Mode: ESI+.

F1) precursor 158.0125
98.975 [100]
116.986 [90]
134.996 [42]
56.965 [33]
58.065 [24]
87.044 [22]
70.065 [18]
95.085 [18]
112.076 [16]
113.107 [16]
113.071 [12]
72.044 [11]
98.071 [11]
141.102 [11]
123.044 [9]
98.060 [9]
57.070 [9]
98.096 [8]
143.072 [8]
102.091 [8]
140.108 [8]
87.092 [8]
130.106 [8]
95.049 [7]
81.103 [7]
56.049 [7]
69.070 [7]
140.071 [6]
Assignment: Fragments with one fitting formula: 123.044 C7H7O2+, 95.049 C6H7O+. Elutes at 11.5 min. CE 35.

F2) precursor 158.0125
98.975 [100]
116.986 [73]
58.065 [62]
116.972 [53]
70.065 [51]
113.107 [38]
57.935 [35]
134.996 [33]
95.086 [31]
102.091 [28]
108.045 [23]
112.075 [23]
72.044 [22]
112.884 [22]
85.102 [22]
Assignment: Reads as inorganic or metal-containing ion. A better scan would help confirm this. The spectrum may be mixed. Elutes at 9.8 min. CE 35.

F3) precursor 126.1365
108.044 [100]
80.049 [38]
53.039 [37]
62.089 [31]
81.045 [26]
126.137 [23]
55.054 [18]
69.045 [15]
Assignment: Unknown. The spectrum may be mixed. Elutes at 12.1 min. CE 35.

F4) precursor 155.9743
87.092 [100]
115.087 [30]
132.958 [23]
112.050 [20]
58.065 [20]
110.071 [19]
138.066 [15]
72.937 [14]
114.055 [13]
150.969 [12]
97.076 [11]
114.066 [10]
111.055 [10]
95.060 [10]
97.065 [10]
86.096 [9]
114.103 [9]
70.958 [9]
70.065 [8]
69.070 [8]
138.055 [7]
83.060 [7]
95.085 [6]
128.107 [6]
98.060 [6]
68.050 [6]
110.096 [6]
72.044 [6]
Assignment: Unassigned. Elutes at 11.0 min. CE 35.

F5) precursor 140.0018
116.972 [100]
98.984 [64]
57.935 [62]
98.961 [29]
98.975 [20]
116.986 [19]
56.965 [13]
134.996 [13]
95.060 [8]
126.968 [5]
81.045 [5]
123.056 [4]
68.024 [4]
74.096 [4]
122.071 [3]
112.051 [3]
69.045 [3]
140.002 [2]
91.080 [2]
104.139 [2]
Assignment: Reads as inorganic or metal-containing ion. Elutes at 10.0 min. CE 35.

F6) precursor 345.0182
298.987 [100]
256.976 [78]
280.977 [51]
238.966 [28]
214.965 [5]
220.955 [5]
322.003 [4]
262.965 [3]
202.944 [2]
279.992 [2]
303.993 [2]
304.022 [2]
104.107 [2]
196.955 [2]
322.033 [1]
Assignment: Reads as inorganic or metal-containing ion. Elutes at 9.8 min. CE 35.

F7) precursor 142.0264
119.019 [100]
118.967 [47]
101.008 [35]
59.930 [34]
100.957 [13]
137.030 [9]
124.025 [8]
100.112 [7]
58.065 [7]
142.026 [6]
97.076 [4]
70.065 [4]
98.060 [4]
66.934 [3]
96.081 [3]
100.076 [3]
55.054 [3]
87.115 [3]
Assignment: Reads as inorganic or metal-containing ion. A better scan would help confirm this. The spectrum may be mixed. Elutes at 9.8 min. CE 35.

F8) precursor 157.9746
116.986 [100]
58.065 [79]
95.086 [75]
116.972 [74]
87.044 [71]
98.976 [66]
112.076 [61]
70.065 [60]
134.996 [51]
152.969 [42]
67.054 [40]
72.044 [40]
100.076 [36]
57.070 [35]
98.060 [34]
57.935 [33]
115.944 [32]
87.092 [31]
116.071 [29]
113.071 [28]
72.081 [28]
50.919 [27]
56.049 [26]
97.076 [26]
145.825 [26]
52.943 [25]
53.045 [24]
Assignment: Not annotated. The spectrum may be mixed. Elutes at 9.8 min. CE 35.

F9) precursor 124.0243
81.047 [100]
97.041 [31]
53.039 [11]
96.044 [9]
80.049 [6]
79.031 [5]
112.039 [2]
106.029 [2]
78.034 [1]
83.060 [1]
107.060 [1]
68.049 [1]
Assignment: Unassigned. The spectrum may be mixed. Elutes at 10.8 min. CE 35.

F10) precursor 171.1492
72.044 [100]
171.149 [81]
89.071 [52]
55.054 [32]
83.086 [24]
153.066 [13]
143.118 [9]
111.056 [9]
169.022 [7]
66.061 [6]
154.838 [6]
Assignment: C9H19N2O+; most likely C9H18N2O as [M+H]+. No structure assigned. Elutes at 11.9 min. CE 35.
Possible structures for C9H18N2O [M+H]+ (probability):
  3-Cyclohexyl-1,1-dimethylurea, CN(C)C(=O)NC1CCCCC1 15%
  none of these 85%
Fragment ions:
  171.149 C9H19N2O+ precursor
  143.118 C7H15N2O+ (C2H4 lost)
  89.071 C3H9N2O+ (C6H10 lost)
  83.086 C6H11+ (C3H8N2O lost)
  72.044 C3H6NO+ (C6H13N lost)
  55.054 C4H7+

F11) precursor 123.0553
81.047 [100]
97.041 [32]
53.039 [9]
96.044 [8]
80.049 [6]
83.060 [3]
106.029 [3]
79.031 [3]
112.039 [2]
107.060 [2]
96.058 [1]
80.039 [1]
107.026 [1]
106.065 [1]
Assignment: Composition C6H7N2O+; not identified further. Some main peaks are unassigned, so the spectrum may be mixed. Elutes at 11.3 min. CE 35.

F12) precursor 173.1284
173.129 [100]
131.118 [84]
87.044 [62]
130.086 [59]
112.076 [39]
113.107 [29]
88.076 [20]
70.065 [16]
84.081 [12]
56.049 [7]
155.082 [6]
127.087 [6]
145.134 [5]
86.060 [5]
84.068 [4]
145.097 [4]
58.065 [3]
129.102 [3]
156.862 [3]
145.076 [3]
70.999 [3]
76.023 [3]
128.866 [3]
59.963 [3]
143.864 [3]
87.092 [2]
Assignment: Tentatively 1-[4-(2-hydroxyethyl)piperazin-1-yl]ethanone, CC(=O)N1CCN(CCO)CC1 or a related isomer (C8H16N2O2, [M+H]+). Elutes at 10.0 min. CE 35.
Possible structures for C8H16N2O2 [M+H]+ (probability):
  1-[4-(2-hydroxyethyl)piperazin-1-yl]ethanone, CC(=O)N1CCN(CCO)CC1 40%
  2-piperazin-1-ylethyl acetate, CC(=O)OCCN1CCNCC1 11%
  none of these 49%
Fragment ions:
  173.129 C8H17N2O2+ precursor
  145.134 C7H17N2O+ (CO lost)
  145.097 C6H13N2O2+ (C2H4 lost)
  131.118 C6H15N2O+ (C2H2O lost)
  130.086 C6H12NO2+ (C2H5N lost)
  127.087 C6H11N2O+ (C2H6O lost)
  113.107 C6H13N2+ (C2H4O2 lost)
  112.076 C6H10NO+ (C2H7NO lost)
  88.076 C4H10NO+ (C4H7NO lost)
  87.044 C4H7O2+ (C4H10N2 lost)
  86.060 C4H8NO+ (C4H9NO lost)
  84.081 C5H10N+ (C3H7NO2 lost)
  70.065 C4H8N+
  58.065 C3H8N+
  56.049 C3H6N+

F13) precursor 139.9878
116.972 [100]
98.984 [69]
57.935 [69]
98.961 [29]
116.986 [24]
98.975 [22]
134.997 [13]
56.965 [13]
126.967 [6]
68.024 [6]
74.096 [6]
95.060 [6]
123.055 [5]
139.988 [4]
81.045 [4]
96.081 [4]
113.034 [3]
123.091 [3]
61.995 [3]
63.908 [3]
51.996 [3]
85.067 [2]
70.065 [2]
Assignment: Reads as inorganic or metal-containing ion. The spectrum may be mixed. Elutes at 9.9 min. CE 35.

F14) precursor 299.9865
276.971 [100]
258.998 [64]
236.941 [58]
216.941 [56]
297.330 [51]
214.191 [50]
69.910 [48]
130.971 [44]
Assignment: Reads as inorganic or metal-containing ion. Elutes at 9.8 min. CE 35.

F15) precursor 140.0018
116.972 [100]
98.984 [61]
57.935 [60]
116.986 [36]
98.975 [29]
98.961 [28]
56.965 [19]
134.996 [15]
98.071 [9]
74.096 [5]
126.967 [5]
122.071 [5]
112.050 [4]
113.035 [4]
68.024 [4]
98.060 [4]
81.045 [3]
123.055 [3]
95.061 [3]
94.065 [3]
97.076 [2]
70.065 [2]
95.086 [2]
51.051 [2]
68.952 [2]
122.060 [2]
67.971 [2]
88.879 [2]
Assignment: Reads as inorganic or metal-containing ion. Elutes at 10.6 min. CE 35.

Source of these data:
Organism or sample type: Homo sapiens
MS platform: Thermo Orbitrap Fusion Lumos Tribrid
Clinical group: leukemia
Material: pre-infusion CD19 CAR-T cells
Method: HILIC positive mode
Sample: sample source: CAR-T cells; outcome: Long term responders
Study: Immunometabolic determinants of long-term response in preinfusion CAR-T cells of the leukemia patients receiving CD19 CAR T cell therapy
